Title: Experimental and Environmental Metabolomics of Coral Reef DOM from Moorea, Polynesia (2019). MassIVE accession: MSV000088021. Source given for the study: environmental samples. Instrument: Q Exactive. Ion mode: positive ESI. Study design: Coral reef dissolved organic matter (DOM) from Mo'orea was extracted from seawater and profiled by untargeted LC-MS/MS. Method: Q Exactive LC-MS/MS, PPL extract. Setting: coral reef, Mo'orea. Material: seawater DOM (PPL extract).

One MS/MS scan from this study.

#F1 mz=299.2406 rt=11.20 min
(77.0058,57) = C2H5OS+
(81.0701,121) = C6H9+
(83.0857,95) = C6H11+
(87.0266,17) = C4H7S+
(91.0214,27) = C3H7OS+
(93.0698,16) = C7H9+
(95.0856,173) = C7H11+
(97.1013,102) = C7H13+
(107.0857,17) = C8H11+
(109.1013,111) = C8H13+
(111.1170,51) = C8H15+
(123.1169,72) = C9H15+
(137.1329,38) = C10H17+
(151.1481,18) = C11H19+
(161.0992,17) = C8H17OS+
(165.1639,21) = C12H21+
(175.1152,20) = C9H19OS+
(189.1304,19) = C10H21OS+
(249.2580,34) = C18H33+
(257.2664,52)
(258.2704,197)
(299.2400,999) = C18H35OS+ precursor
Assignment: Likely formula C18H34OS ([M+H]+, ion C18H35OS+). A better scan would help confirm this.
